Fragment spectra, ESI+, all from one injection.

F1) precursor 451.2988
162.0220 = 999 C5H8NO3S+; 179.0484 = 884; 81.0705 = 568 C6H9+; 76.0222 = 454 C2H6NS+; 95.0860 = 334 C7H11+; 144.0113 = 301 C5H6NO2S+; 121.1014 = 262; 109.1014 = 250 C8H13+; 149.1327 = 210 C11H17+; 116.0169 = 189 C4H6NOS+; 107.0860 = 187 C8H11+; 93.0703 = 186 C7H9+; 135.1166 = 142 C10H15+; 123.1171 = 130 C9H15+; 161.1325 = 102 C12H17+; 163.1480 = 77 C12H19+; 147.1167 = 77 C11H15+; 133.1013 = 65 C10H13+
Best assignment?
Likely formula C25H42N2O3S ([M+H]+, ion C25H43N2O3S+). Class: Carboxylic acids and derivatives. (p = 0.77). RT = 334 s.
Ranked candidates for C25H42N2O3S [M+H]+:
- S-[(2E,6E,10E)-geranylgeranyl]-cysteinylglycine, CC(C)=CCCC(C)=CCCC(C)=CCCC(C)=CCSCC(N)C(=O)NCC(=O)O (0.47)
- other (0.53)

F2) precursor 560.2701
444.2931 = 999; 75.0270 = 983 C3H7S+; 335.2369 = 761 C24H31O+; 426.2824 = 388; 317.2261 = 273 C24H29+; 462.3044 = 227 C27H44NO3S+ (H2O4S lost); 92.0534 = 165 C3H10NS+; 353.2476 = 148 C24H33O2+; 480.3138 = 134 C27H46NO4S+ (SO3 lost); 209.1321 = 127 C16H17+; 227.1427 = 114 C16H19O+; 235.1474 = 95; 174.0949 = 94 C8H16NOS+; 253.1585 = 87 C18H21O+; 378.2795 = 63 C26H36NO+; 199.1487 = 55 C15H19+; 318.1888 = 55 C19H28NOS+; 396.2900 = 52 C26H38NO2+
What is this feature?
Ion formula probably C27H46NO7S2+. (p = 0.67). RT = 324 s.
Ranked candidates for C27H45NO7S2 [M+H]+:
- CSCCNC(=O)CCC(C)C1CCC2C3C(=O)CC4CC(OS(=O)(=O)O)CCC4(C)C3CC(O)C12C (in silico) (0.12)
- other (0.88)

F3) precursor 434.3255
357.2788 = 999 C24H37O2+ (C2H7NO2 lost); 215.1799 = 133 C16H23+; 339.2695 = 130 C24H35O+ (C2H9NO3 lost); 135.1169 = 117 C10H15+; 358.2827 = 109; 81.0705 = 100 C6H9+; 161.1326 = 76 C12H17+; 229.1958 = 73 C17H25+; 321.2580 = 72 C24H33+; 359.2855 = 71; 221.1540 = 70 C14H21O2+; 95.0861 = 68 C7H11+; 175.1482 = 67 C13H19+; 109.1015 = 65 C8H13+; 149.1329 = 65 C11H17+; 247.1693 = 61 C16H23O2+; 93.0707 = 60 C7H9+; 119.0862 = 60 C9H11+
What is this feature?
Ion formula probably C26H44NO4+. (p = 0.53). RT = 346 s

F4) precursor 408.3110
355.2632 = 999 C24H35O2+ (2 H2O + NH3 lost); 337.2523 = 418 C24H33O+ (H9NO3 lost); 373.2737 = 342 C24H37O3+ (H2O + NH3 lost); 408.3106 = 94 precursor; 319.2422 = 90 C24H31+ (H11NO4 lost); 213.1639 = 65 C16H21+; 95.0859 = 46 C7H11+; 107.0862 = 43 C8H11+; 81.0704 = 41 C6H9+; 121.1014 = 41; 285.2214 = 38; 243.2111 = 35; 109.1014 = 34; 135.1167 = 32; 159.1174 = 31; 147.1168 = 27; 227.1796 = 27; 149.1327 = 25
What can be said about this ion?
[M+NH4]+ of C24H38O4; a weak lead is 7alpha-hydroxy-3-oxo-5beta-cholan-24-oate, CC(CCC(=O)O)C1CCC2C3C(O)CC4CC(=O)CCC4(C)C3CCC12C or something close to it. (p = 0.68). RT = 350 s.
Ranked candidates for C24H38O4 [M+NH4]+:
- Apocholic acid, CC(CCC(=O)O)C1CCC2=C3CCC4CC(O)CCC4(C)C3CC(O)C21C (0.30)
- 7alpha-hydroxy-3-oxo-5beta-cholan-24-oate, CC(CCC(=O)O)C1CCC2C3C(O)CC4CC(=O)CCC4(C)C3CCC12C (0.12)
- other (0.58)

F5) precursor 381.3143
381.3151 = 999 precursor; 109.1016 = 156 C8H13+; 363.3054 = 155 C27H39+ (H2O lost); 145.1009 = 135 C11H13+; 159.1166 = 116 C12H15+; 213.1639 = 103 C16H21+; 107.0858 = 99 C8H11+; 253.1954 = 98 C19H25+; 81.0706 = 90 C6H9+; 227.1794 = 86 C17H23+; 93.0705 = 81 C7H9+; 95.0860 = 78 C7H11+; 147.1165 = 76 C11H15+; 255.2102 = 75 C19H27+; 269.1902 = 70 C19H25O+; 121.1015 = 65; 199.1476 = 64 C15H19+; 241.1944 = 61
Best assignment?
Composition C27H41O+; not identified further. This scan alone may not settle the call. (p = 0.98). RT = 321 s.
Ranked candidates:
- Secalciferol, C=C1CCC(O)CC1=CC=C1CCCC2(C)C1CCC2C(C)CCC(O)C(C)(C)O as [M+H-2H2O]+ (0.18)
- CC(C=CC1CC1C)C1CCC2C3=CC=C4CC(O)CCC4(C)C3CCC21C as [M+H]+ (0.05)
- C=C(C)CC=CC(C)C1CCC2C3=CC=C4CC(O)CCC4(C)C3CCC21C as [M+H]+ (0.03)
- other (0.74)

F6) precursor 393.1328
299.0914 = 999 C17H15O5+ (C6H6O lost); 179.0339 = 714 C9H7O4+; 287.0913 = 700 C16H15O5+; 197.0445 = 612 C9H9O5+; 107.0496 = 138 C7H7O+; 167.0339 = 98 C8H7O4+; 205.0496 = 66 C11H9O4+; 147.0440 = 65 C9H7O2+; 149.0233 = 25; 393.1323 = 22 precursor; 193.0497 = 20; 257.0813 = 14
Best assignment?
[M+H]+ of C23H20O6; a weak lead is methylphelligrin A, COc1cc2c(c(O)c1Cc1ccccc1O)C(=O)CC(c1ccc(O)cc1)O2 or something close to it. (p = 0.52). RT = 342 s.
Ranked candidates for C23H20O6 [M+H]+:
- COc1cc(O)c(Cc2ccccc2O)c(O)c1C(=O)C=Cc1ccc(O)cc1 (0.17)
- methylphelligrin A, COc1cc2c(c(O)c1Cc1ccccc1O)C(=O)CC(c1ccc(O)cc1)O2 (0.14)
- Methylphelligrin B, COc1cc(O)c2c(c1Cc1ccccc1O)OC(c1ccc(O)cc1)CC2=O (0.11)
- COc1cc(O)c(Cc2ccccc2O)c2c1C(=O)CC(c1ccc(O)cc1)O2 (in silico) (0.10)
- other (0.48)

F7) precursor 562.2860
428.2981 = 999; 75.0270 = 677 C3H7S+; 337.2524 = 321 C24H33O+; 446.3088 = 244; 319.2418 = 169 C24H31+; 92.0534 = 149 C3H10NS+; 209.1325 = 112 C16H17+; 174.0948 = 112 C8H16NOS+; 464.3189 = 88 C27H46NO3S+ (H2O4S lost); 482.3303 = 78 C27H48NO4S+ (SO3 lost); 213.1638 = 76 C16H21+; 227.1432 = 75 C16H19O+; 227.1788 = 60 C17H23+; 380.2939 = 57; 199.1484 = 45 C15H19+; 241.1949 = 38; 159.1169 = 36; 295.2424 = 34
What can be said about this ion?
Likely formula C27H47NO7S2 ([M+H]+, ion C27H48NO7S2+). (p = 0.71). RT = 328 s.
Ranked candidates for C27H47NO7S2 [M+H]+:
- CSCCNC(=O)CCC(C)C1CCC2C3C(O)CC4CC(OS(=O)(=O)O)CCC4(C)C3CC(O)C12C (in silico) (0.12)
- CSCCNC(=O)CCC(C)C1CCC2C3C(OS(=O)(=O)O)CC4CC(O)CCC4(C)C3CC(O)C12C (in silico) (0.04)
- other (0.84)

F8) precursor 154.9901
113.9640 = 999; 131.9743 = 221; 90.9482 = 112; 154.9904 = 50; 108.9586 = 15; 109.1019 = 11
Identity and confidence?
Likely inorganic or metal-containing ion. (p = 0.80). RT = 325 s

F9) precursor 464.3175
75.0270 = 999 C3H7S+; 428.2969 = 975; 337.2518 = 332; 92.0533 = 249 C3H10NS+; 319.2430 = 208 C24H31+; 149.0965 = 201 C10H13O+; 446.3102 = 164 C27H44NO2S+ (H2O lost); 174.0950 = 152 C8H16NOS+; 126.0219 = 120 C2H8NO3S+; 213.1644 = 97 C16H21+; 159.1175 = 94 C12H15+; 339.2694 = 87 C24H35O+; 107.0861 = 83 C8H11+; 380.2900 = 79; 201.1632 = 75 C15H21+; 133.1011 = 73 C10H13+; 150.1003 = 70; 199.1490 = 69 C15H19+
Annotation?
Tentatively CSCCNC(=O)CCC(C)C1CCC2C3C(O)CC4CC(O)CCC4(C)C3CC(O)C12C (C27H47NO4S, [M+H-H2O]+). (p = 0.53). RT = 329 s.
Ranked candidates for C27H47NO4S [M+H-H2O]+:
- CSCCNC(=O)CCC(C)C1CCC2C3C(O)CC4CC(O)CCC4(C)C3CC(O)C12C (0.53)
- CSCCNC(=O)CCC(C)C1CCC2C3C(O)C(O)C4CC(O)CCC4(C)C3CCC12C (0.09)
- other (0.38)

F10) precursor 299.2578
299.2582 = 999 precursor; 253.1951 = 210; 81.0705 = 132 C6H9+; 95.0861 = 132 C7H11+; 83.0861 = 85 C6H11+; 85.1018 = 81 C6H13+; 109.1015 = 74 C8H13+; 97.1016 = 57 C7H13+; 155.0856 = 49; 211.1479 = 47; 197.0444 = 46; 179.0342 = 45; 159.1168 = 35 C12H15+; 197.1325 = 31; 123.1174 = 30 C9H15+; 237.1424 = 28; 111.1173 = 27 C8H15+; 243.2306 = 18
Best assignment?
Composition C18H35O3+; not identified further. (p = 1.00). RT = 344 s

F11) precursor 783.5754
357.2787 = 999 C24H37O2+; 355.2632 = 281 C24H35O2+; 339.2681 = 147 C24H35O+; 373.2737 = 124 C24H37O3+; 337.2525 = 100 C24H33O+; 215.1798 = 62 C16H23+; 321.2574 = 53 C24H33+; 135.1169 = 48 C10H15+; 195.1378 = 46 C12H19O2+; 161.1323 = 45 C12H17+; 243.2106 = 45 C18H27+; 247.1695 = 43 C16H23O2+; 175.1483 = 41 C13H19+; 147.1172 = 40; 261.1848 = 40; 221.1531 = 40; 275.2004 = 38; 81.0706 = 37
Which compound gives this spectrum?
Ion formula probably C48H79O8+. (p = 0.58). RT = 349 s.
Ranked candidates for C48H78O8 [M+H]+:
- CC(CCC(=O)O)C1CCC2C3C(O)CC4CC(OC(=O)CCC(C)C5CCC6C7C(O)CC8CC(O)CCC8(C)C7CC(O)C56C)CCC4(C)C3CCC12C (0.08)
- CC(CCC(=O)OC1CCC2(C)C(C1)CC(O)C1C2CC(O)C2(C)C(C(C)CCC(=O)O)CCC12)C1CCC2C3CCC4CC(O)CCC4(C)C3CC(O)C12C (0.03)
- other (0.89)

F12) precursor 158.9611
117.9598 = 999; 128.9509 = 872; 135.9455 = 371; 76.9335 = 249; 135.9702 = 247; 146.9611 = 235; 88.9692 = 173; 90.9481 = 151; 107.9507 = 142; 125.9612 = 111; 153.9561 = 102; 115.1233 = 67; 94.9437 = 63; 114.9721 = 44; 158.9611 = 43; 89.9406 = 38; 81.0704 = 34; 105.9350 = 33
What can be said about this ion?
Likely inorganic or metal-containing ion. (p = 0.80). RT = 326 s

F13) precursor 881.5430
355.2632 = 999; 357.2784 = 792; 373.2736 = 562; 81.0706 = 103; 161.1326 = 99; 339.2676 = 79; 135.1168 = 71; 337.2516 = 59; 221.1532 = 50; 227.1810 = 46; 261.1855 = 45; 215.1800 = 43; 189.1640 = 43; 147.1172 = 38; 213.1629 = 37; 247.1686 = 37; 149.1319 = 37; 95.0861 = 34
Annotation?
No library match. No confident formula. Fragments with one fitting formula: 161.1326 C12H17+, 135.1168 C10H15+. RT = 319 s

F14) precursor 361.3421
298.2739 = 999 C18H36NO2+ (C2H9NO lost); 280.2632 = 574 C18H34NO+ (C2H11NO2 lost); 263.2369 = 485; 245.2261 = 344; 299.2580 = 262; 83.0862 = 209 C6H11+; 97.1015 = 209 C7H13+; 95.0862 = 196 C7H11+; 81.0705 = 179 C6H9+; 281.2478 = 119; 109.1013 = 112 C8H13+; 123.1171 = 110 C9H15+; 111.1169 = 98 C8H15+; 133.1010 = 95 C10H13+; 316.2852 = 87 C18H38NO3+ (C2H7N lost); 121.1016 = 82; 119.0855 = 79 C9H11+; 175.1481 = 76 C13H19+
Identity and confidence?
Ion formula probably C20H45N2O3+. Another ion of the same compound would help confirm this. (p = 0.71). RT = 324 s

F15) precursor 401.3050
383.2924 = 999; 365.2839 = 491 C26H37O+ (2 H2O lost); 95.0862 = 225 C7H11+; 107.0861 = 189 C8H11+; 161.1325 = 182 C12H17+; 109.1017 = 178 C8H13+; 81.0704 = 169 C6H9+; 121.1015 = 168; 133.1013 = 168 C10H13+; 263.2013 = 150 C17H27O2+; 93.0703 = 146 C7H9+; 147.1168 = 137 C11H15+; 135.1168 = 135 C10H15+; 213.1641 = 134 C16H21+; 401.3055 = 133 precursor; 159.1169 = 130 C12H15+; 119.0860 = 125 C9H11+; 105.0702 = 115 C8H9+
Annotation?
Composition C26H41O3+; not identified further. Class: Steroids and steroid derivatives. (p = 1.00). RT = 326 s.
Ranked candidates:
- Inecalcitol, CC(CC#CC(C)(C)O)C1CCC2C(=CC=C3CC(O)CC(O)C3)CCCC21C as [M+H]+ (0.18)
- CCC1C(=O)C2C3CCC(C(C)CCC(=O)O)C3(C)CCC2C2(C)CCC(O)CC12 as [M+H-H2O]+ (0.17)
- CC=C1C(=O)C2C(CCC3(C)C(C(C)CCC(=O)O)CCC23)C2(C)CCCCC12 as [M+H]+ (0.04)
- CC(CCC(=O)O)C1CCC2C1(C)CCC13CC21C(O)C(C)C1CC(O)CCC13C as [M+H-H2O]+ (0.04)
- other (0.57)

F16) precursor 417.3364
381.3154 = 999 C27H41O+ (2 H2O lost); 358.2819 = 761; 399.3258 = 734 C27H43O2+ (H2O lost); 109.1014 = 282 C8H13+; 145.1012 = 230 C11H13+; 417.3375 = 222 precursor; 81.0705 = 218 C6H9+; 107.0858 = 205 C8H11+; 135.1170 = 203 C10H15+; 255.2112 = 185 C19H27+; 133.1012 = 183 C10H13+; 95.0862 = 177 C7H11+; 159.1169 = 174 C12H15+; 213.1640 = 169 C16H21+; 161.1324 = 150 C12H17+; 253.1947 = 144; 147.1172 = 138 C11H15+; 199.1482 = 137 C15H19+
Which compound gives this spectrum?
Likely formula C27H48O5 ([M+H-2H2O]+, ion C27H45O3+). (p = 0.87). RT = 319 s.
Ranked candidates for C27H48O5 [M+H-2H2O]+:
- CC(CO)CC(O)CC(C)C1CCC2C3C(O)CC4CC(O)CCC4(C)C3CC(O)C12C (0.06)
- Latimerol, CC(CCCC(CO)CO)C1CCC2C3C(O)CC4CC(O)CCC4(C)C3CC(O)C12C (0.05)
- 5beta-Bufol, CC(CCCC(C)(O)CO)C1CCC2C3C(O)CC4CC(O)CCC4(C)C3CC(O)C12C (0.04)
- other (0.85)

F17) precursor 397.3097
397.3101 = 999 precursor; 379.2977 = 227; 109.1014 = 166 C8H13+; 145.1012 = 163 C11H13+; 159.1170 = 127 C12H15+; 81.0704 = 109 C6H9+; 107.0862 = 99 C8H11+; 271.2050 = 99; 105.0701 = 83 C8H9+; 119.0857 = 81 C9H11+; 95.0862 = 76 C7H11+; 253.1951 = 73 C19H25+; 93.0705 = 71 C7H9+; 133.1012 = 68 C10H13+; 171.1168 = 66 C13H15+; 157.1016 = 66 C12H13+; 199.1491 = 61 C15H19+; 213.1641 = 60 C16H21+
What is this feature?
Composition C27H41O2+; not identified further. (p = 1.00). RT = 314 s

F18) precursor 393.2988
357.2787 = 999 C24H37O2+ (2 H2O lost); 215.1794 = 159 C16H23+; 135.1169 = 132 C10H15+; 339.2684 = 128 C24H35O+ (3 H2O lost); 95.0861 = 124 C7H11+; 81.0705 = 124 C6H9+; 149.1329 = 122 C11H17+; 147.1170 = 115 C11H15+; 247.1693 = 114 C16H23O2+; 121.1014 = 109; 161.1324 = 109 C12H17+; 221.1540 = 100 C14H21O2+; 175.1482 = 94 C13H19+; 321.2575 = 90 C24H33+ (H8O4 lost); 109.1015 = 87 C8H13+; 107.0859 = 82 C8H11+; 229.1952 = 81 C17H25+; 201.1629 = 75
What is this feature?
Likely Deoxycholic acid, CC(CCC(=O)O)C1CCC2C3CCC4CC(O)CCC4(C)C3CC(O)C12C or a close isomer (C24H40O4, [M+H]+). (p = 0.70). RT = 345 s.
Ranked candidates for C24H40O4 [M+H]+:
- Deoxycholic acid, CC(CCC(=O)O)C1CCC2C3CCC4CC(O)CCC4(C)C3CC(O)C12C (0.38)
- Hyodeoxycholic acid, CC(CCC(=O)O)C1CCC2C3CC(O)C4CC(O)CCC4(C)C3CCC12C (0.11)
- ChenoDeoxyCholic acid, CC(CCC(=O)O)C1CCC2C3C(O)CC4CC(O)CCC4(C)C3CCC12C (0.11)
- CC(CCC(=O)O)C1CCC2C3CCC4CC(O)CCC4(C)C3C(O)CC12C (0.04)
- other (0.36)

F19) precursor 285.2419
285.2426 = 999 precursor; 95.0861 = 246 C7H11+; 85.1020 = 176 C6H13+; 81.0705 = 153 C6H9+; 109.1015 = 149 C8H13+; 123.1171 = 88 C9H15+; 97.1017 = 86 C7H13+; 229.2155 = 83; 225.0435 = 79; 211.2070 = 70; 111.1175 = 66 C8H15+; 165.0183 = 60; 83.0863 = 58 C6H11+; 277.8280 = 56; 129.8977 = 55; 86.0109 = 51
Best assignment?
A weak lead: MG 14:0, C17H34O4, [M+H-H2O]+. (p = 0.66). RT = 338 s

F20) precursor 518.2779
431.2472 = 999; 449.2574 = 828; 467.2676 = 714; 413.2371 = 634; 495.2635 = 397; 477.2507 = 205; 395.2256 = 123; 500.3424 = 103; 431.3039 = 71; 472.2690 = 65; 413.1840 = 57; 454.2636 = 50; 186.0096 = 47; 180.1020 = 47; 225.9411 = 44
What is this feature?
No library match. Tentative formulas, best first: C28H41ClN3O4+ 0.09. RT = 322 s

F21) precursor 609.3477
285.2421 = 999 C17H33O3+; 85.0290 = 494 C4H5O2+; 313.2372 = 465 C18H33O4+; 97.0288 = 391 C5H5O2+; 91.0394 = 304 C3H7O3+; 127.0393 = 289 C6H7O3+; 211.2060 = 204 C14H27O+; 95.0864 = 192 C7H11+; 145.0500 = 180 C6H9O4+; 81.0343 = 157 C5H5O+; 109.1016 = 118 C8H13+; 123.1171 = 113 C9H15+; 85.1020 = 111 C6H13+; 109.0293 = 103 C6H5O2+; 99.0446 = 99 C5H7O2+; 429.2842 = 90 C23H41O7+; 183.0658 = 76 C9H11O4+; 103.0395 = 75 C4H7O3+
Which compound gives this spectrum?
Ion formula probably C29H53O13+. RT = 337 s

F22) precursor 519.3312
353.2473 = 999 C24H33O2+; 501.3572 = 735; 371.2582 = 597 C24H35O3+; 253.1953 = 527 C19H25+; 335.2370 = 322; 159.1170 = 311 C12H15+; 113.0602 = 226 C6H9O2+; 271.2047 = 220; 131.0704 = 187 C6H11O3+; 254.2031 = 174 C19H26+•; 105.0703 = 174 C8H9+; 307.2418 = 171 C23H31+; 133.1015 = 158 C10H13+; 199.1486 = 149 C15H19+; 157.1017 = 141 C12H13+; 81.0707 = 141 C6H9+; 147.1171 = 138 C11H15+; 325.2526 = 137 C23H33O+
Identity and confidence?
Ion formula probably C30H47O7+. (p = 0.88). RT = 325 s

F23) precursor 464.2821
464.2830 = 999 precursor; 133.0319 = 481 C5H9O2S+; 332.2585 = 289 C21H34NO2+; 314.2481 = 64 C21H32NO+; 87.0269 = 56 C4H7S+; 75.0270 = 35 C3H7S+; 446.2673 = 23; 189.1277 = 20 C13H17O+; 85.0291 = 20 C4H5O2+; 149.0955 = 18; 152.0628 = 15; 332.2192 = 15; 190.1301 = 15; 105.0003 = 12; 162.8640 = 12
What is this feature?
Likely formula C26H41NO4S ([M+H]+, ion C26H42NO4S+). (p = 0.74). RT = 314 s.
Ranked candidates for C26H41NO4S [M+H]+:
- CSCCC(N=C1CCC2C3CCC4CC(OC(C)=O)CCC4(C)C3CCC12C)C(=O)O (0.24)
- CSCCC(N=C1CCC2(C)C(CCC3C2CCC2(C)C3CCC2(O)C(C)=O)C1)C(=O)O (in silico) (0.03)
- other (0.73)

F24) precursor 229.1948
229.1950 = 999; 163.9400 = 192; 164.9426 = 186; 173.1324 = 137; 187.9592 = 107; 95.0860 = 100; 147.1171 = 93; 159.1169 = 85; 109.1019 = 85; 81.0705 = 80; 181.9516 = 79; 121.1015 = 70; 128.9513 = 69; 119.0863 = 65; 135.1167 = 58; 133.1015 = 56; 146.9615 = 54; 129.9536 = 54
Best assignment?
Ion formula probably C17H25+. RT = 348 s

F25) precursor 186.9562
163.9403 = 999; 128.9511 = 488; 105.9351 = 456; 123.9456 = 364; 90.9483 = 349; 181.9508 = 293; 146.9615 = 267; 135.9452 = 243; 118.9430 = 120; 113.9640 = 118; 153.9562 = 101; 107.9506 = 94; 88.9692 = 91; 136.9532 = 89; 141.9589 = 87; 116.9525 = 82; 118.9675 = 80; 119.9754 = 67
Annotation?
Likely inorganic or metal-containing ion. (p = 0.80). RT = 325 s

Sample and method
Organism or sample type: Mus musculus
Acquired on: Q Exactive
Time: day 33
Method: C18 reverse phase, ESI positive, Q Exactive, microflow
Treatment: normal diet (control)
Diet phase: returned to normal diet
Health: healthy
Material: feces
Extract: methanol-water (4:1)
Project: 09182020 Mouse diet study microflow
Repository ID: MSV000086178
